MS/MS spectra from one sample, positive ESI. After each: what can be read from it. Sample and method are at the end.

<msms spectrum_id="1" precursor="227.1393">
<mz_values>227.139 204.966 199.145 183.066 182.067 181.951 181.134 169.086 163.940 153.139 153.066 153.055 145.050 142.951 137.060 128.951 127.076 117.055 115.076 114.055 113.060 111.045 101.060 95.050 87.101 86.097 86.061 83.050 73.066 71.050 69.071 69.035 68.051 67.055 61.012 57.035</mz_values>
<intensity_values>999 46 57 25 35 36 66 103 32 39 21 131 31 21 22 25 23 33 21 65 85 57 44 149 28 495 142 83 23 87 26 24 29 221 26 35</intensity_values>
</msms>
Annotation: Best ion formula, uncertain: C11H19N2O3+. Class: Carboxylic acids and derivatives. RT = 228 s.
Peak formulas, by exact mass: 227.139 C11H19N2O3+ precursor; 199.145 C10H19N2O2+; 181.134 C10H17N2O+; 169.086 C9H13O3+; 153.139 C9H17N2+; 153.066 C7H9N2O2+; 153.055 C8H9O3+; 137.060 C8H9O2+; 127.076 C7H11O2+; 117.055 C5H9O3+; 115.076 C6H11O2+; 114.055 C5H8NO2+; 113.060 C6H9O2+; 111.045 C6H7O2+; 101.060 C5H9O2+; 95.050 C6H7O+; 86.097 C5H12N+; 86.061 C4H8NO+; 83.050 C5H7O+; 73.066 C4H9O+; 71.050 C4H7O+; 69.071 C5H9+; 69.035 C4H5O+; 68.051 C4H6N+; 67.055 C5H7+; 57.035 C3H5O+

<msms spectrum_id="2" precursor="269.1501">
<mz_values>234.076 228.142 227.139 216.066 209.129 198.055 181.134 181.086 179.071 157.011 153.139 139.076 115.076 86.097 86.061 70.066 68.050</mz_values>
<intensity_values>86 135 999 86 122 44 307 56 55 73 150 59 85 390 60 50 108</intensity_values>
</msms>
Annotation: C13H21N2O4+; most likely C13H20N2O4 as [M+H]+. No structure assigned. RT = 230 s.
Candidates for C13H20N2O4 [M+H]+, with the chance of each: Nigrosporaamide B, CC(=O)OC1CC2C(=O)NC(CC(C)C)C(=O)N2C1 0.10; none of these 0.90
Peak formulas, by exact mass: 227.139 C11H19N2O3+; 209.129 C11H17N2O2+; 181.134 C10H17N2O+; 181.086 C10H13O3+; 179.071 C10H11O3+; 153.139 C9H17N2+; 139.076 C8H11O2+; 115.076 C6H11O2+; 86.097 C5H12N+; 86.061 C4H8NO+; 70.066 C4H8N+; 68.050 C4H6N+

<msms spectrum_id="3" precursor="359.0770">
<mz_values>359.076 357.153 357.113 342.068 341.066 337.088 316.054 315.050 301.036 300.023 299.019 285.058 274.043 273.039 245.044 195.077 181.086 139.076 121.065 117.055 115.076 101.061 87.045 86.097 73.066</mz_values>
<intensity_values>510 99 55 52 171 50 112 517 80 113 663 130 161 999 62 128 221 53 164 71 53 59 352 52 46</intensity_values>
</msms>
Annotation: Tentative formulas, best first: C18H15O8+, score 0.84. Under C18H15O8+: assigned ions: 341.066 C18H13O7+, 315.050 C16H11O7+, 301.036 C15H9O7+, 273.039 C14H9O6+, 121.065 C8H9O+, 87.045 C4H7O2+. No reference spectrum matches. RT = 229 s

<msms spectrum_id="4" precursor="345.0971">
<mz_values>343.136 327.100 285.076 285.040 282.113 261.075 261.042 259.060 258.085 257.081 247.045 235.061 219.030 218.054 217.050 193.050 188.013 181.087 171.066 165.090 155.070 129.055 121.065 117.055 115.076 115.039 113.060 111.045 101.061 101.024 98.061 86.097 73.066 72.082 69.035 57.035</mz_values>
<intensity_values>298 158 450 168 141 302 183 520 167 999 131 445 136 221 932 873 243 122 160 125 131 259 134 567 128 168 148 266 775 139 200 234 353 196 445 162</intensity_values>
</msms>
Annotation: By mass alone: 129.055 C6H9O3+, 121.065 C8H9O+, 117.055 C5H9O3+, 115.076 C6H11O2+, 115.039 C5H7O3+, 113.060 C6H9O2+, 111.045 C6H7O2+, 101.061 C5H9O2+, 101.024 C4H5O3+, 98.061 C5H8NO+, 86.097 C5H12N+. Possible markers: 86.097 (leucine or isoleucine immonium). No formula scored well. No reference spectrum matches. RT = 228 s

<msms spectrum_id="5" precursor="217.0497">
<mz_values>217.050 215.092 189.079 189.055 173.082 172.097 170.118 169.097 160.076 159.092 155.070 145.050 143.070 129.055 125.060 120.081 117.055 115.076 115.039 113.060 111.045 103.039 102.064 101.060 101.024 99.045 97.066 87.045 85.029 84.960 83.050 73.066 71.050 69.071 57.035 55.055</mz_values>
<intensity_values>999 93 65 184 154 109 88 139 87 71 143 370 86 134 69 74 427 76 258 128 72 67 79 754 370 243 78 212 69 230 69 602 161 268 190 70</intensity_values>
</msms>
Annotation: Composition C12H9O4+; not identified further. Another ion of the same compound would help confirm this. RT = 230 s

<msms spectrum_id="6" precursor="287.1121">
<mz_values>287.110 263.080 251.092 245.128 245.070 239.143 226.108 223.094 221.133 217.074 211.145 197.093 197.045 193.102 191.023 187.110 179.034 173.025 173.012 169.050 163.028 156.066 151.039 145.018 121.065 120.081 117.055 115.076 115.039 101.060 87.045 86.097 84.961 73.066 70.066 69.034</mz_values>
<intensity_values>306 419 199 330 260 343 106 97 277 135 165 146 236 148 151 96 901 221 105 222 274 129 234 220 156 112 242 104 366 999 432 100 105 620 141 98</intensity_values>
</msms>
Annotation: Mass differences fit 2 H2O to 251.092. By mass alone: 121.065 C8H9O+, 120.081 C8H10N+, 117.055 C5H9O3+, 115.076 C6H11O2+, 115.039 C5H7O3+, 101.060 C5H9O2+, 87.045 C4H7O2+, 86.097 C5H12N+, 69.034 C4H5O+. No formula scored well. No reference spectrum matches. RT = 231 s

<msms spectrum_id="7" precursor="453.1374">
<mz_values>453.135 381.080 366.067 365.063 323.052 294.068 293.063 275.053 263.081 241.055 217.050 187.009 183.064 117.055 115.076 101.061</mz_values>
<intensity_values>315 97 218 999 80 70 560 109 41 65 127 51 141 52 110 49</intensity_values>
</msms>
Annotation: By mass alone: 117.055 C5H9O3+, 115.076 C6H11O2+. No formula scored well. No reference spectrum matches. RT = 229 s

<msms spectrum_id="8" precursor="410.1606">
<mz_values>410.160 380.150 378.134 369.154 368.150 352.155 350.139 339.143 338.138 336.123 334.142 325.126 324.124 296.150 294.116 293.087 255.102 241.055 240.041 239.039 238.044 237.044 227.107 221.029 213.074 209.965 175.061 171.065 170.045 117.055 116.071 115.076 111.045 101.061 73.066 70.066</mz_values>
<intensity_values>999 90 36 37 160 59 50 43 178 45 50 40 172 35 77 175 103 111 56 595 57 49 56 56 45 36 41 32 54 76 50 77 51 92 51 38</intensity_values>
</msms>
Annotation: By mass alone: 117.055 C5H9O3+, 116.071 C5H10NO2+, 115.076 C6H11O2+, 111.045 C6H7O2+, 101.061 C5H9O2+. No formula scored well. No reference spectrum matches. RT = 230 s

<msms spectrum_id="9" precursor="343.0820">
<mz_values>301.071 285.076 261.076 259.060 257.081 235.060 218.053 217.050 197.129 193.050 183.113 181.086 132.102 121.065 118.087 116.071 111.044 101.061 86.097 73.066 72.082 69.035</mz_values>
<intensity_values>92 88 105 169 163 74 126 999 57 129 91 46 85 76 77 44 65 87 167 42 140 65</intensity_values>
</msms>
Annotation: By mass alone: 132.102 C6H14NO2+, 121.065 C8H9O+, 118.087 C5H12NO2+, 111.044 C6H7O2+, 101.061 C5H9O2+, 86.097 C5H12N+. Possible markers: 86.097 (leucine or isoleucine immonium). No formula scored well. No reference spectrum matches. RT = 228 s

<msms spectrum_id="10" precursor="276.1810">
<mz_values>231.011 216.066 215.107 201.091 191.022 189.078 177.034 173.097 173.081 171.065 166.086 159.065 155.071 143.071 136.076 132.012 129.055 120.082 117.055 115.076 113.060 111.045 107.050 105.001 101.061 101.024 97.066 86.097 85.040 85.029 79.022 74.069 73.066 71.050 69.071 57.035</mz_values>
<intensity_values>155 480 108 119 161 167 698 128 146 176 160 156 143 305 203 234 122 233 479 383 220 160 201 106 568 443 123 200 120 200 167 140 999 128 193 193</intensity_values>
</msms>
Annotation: By mass alone: 143.071 C7H11O3+, 117.055 C5H9O3+, 115.076 C6H11O2+, 113.060 C6H9O2+, 101.061 C5H9O2+, 101.024 C4H5O3+, 97.066 C6H9O+, 86.097 C5H12N+, 85.040 C3H5N2O+, 85.029 C4H5O2+. Possible markers: 86.097 (leucine or isoleucine immonium). No formula scored well. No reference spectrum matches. RT = 228 s

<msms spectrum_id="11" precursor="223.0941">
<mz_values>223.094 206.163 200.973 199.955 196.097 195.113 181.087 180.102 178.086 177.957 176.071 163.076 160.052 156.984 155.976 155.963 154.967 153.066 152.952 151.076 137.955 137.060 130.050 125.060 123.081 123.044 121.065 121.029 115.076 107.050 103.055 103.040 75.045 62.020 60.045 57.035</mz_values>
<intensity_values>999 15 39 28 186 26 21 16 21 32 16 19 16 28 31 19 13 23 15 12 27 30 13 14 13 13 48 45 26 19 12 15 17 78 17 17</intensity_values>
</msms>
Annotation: Composition C10H16NaO4+; not identified further. Another ion of the same compound would help confirm this. RT = 227 s

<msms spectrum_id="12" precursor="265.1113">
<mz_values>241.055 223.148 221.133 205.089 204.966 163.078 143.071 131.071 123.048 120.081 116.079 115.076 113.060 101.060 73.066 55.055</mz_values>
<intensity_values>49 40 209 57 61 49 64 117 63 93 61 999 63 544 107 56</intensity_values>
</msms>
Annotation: Best ion formula, uncertain: C12H17N4OS+. The call may need more than this one scan. Much of the strong signal is not assigned to this ion. RT = 231 s

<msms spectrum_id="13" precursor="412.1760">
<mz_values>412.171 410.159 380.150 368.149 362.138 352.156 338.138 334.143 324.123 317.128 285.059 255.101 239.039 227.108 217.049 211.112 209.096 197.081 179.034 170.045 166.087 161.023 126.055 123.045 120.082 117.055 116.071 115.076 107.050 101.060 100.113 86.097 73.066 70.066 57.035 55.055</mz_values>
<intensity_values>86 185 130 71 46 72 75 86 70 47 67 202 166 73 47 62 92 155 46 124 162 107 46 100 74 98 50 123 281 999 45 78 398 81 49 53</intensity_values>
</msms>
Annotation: By mass alone: 123.045 C7H7O2+, 120.082 C8H10N+, 117.055 C5H9O3+, 116.071 C5H10NO2+, 115.076 C6H11O2+, 107.050 C7H7O+, 101.060 C5H9O2+, 86.097 C5H12N+. No formula scored well. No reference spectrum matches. RT = 229 s

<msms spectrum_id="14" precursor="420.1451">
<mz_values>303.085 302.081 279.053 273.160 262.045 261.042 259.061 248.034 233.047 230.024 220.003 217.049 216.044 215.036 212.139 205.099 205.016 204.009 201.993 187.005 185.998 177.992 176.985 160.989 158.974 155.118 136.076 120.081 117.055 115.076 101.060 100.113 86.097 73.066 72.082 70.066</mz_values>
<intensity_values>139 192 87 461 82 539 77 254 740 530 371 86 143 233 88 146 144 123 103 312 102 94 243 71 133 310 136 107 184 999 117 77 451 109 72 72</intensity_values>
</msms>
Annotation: By mass alone: 120.081 C8H10N+, 117.055 C5H9O3+, 115.076 C6H11O2+, 101.060 C5H9O2+, 100.113 C6H14N+, 86.097 C5H12N+, 73.066 C4H9O+, 72.082 C4H10N+. Possible markers: 86.097 (leucine or isoleucine immonium). No formula scored well. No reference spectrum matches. RT = 232 s

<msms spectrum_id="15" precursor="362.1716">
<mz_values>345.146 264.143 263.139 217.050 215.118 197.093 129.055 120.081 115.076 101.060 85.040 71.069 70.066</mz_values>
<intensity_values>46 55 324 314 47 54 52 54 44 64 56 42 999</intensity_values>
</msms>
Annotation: C18H24N3O5+; most likely C18H23N3O5 as [M+H]+. No structure assigned. RT = 231 s.
Peak formulas, by exact mass: 345.146 C18H21N2O5+; 263.139 C14H19N2O3+; 217.050 C12H9O4+; 215.118 C13H15N2O+; 197.093 C9H13N2O3+; 129.055 C6H9O3+; 120.081 C8H10N+; 115.076 C6H11O2+; 101.060 C5H9O2+; 85.040 C3H5N2O+; 70.066 C4H8N+

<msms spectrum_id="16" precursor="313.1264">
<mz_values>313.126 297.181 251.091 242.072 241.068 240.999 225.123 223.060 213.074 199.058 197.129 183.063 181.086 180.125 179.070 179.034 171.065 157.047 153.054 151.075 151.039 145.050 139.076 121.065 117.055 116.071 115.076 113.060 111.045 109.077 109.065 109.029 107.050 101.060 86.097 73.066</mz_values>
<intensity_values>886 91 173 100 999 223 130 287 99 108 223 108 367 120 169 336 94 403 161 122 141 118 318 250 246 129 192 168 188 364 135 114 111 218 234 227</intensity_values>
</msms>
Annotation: Mass differences fit C5H8O4 to 181.086, C6H10O5 to 151.075. By mass alone: 121.065 C8H9O+, 117.055 C5H9O3+, 116.071 C5H10NO2+, 115.076 C6H11O2+, 113.060 C6H9O2+, 111.045 C6H7O2+, 109.077 C6H9N2+, 109.065 C7H9O+, 109.029 C6H5O2+, 107.050 C7H7O+, 101.060 C5H9O2+, 86.097 C5H12N+, 73.066 C4H9O+. Possible markers: 86.097 (leucine or isoleucine immonium). No formula scored well. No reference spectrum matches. RT = 228 s

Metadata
Sample origin: Fusarium fujikuroi
Acquired on: Q Exactive
Material: culture extract
Treatment: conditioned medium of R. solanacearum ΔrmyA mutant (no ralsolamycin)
Medium: low-nitrogen ICI medium (6 mM NH4NO3)
Dataset: Fusarium
Tags: Co-Culture 10% ICI 100% ICI
